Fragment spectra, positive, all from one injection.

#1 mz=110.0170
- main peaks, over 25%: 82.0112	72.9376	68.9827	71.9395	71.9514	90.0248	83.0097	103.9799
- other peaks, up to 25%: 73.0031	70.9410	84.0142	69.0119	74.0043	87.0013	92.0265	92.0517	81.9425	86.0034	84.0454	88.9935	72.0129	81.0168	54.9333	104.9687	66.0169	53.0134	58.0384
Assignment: Likely inorganic or metal-containing ion. This scan alone may not settle the call. (p = 0.78). It comes off at 0.4 min.

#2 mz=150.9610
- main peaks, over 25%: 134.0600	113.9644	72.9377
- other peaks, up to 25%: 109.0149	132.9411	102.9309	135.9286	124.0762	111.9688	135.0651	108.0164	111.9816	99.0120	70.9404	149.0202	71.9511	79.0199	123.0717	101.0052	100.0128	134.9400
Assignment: Likely inorganic or metal-containing ion. This scan alone may not settle the call. (p = 0.75). It comes off at 0.6 min.

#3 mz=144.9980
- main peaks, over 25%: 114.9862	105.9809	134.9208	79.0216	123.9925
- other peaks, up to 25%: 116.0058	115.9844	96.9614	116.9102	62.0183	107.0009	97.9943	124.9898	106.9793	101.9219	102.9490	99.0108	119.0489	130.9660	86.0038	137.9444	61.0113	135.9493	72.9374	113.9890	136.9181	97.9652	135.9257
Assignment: Likely inorganic or metal-containing ion. (p = 0.80). It comes off at 0.7 min.

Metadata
Source: Camellia sinensis
Material: green tea
Data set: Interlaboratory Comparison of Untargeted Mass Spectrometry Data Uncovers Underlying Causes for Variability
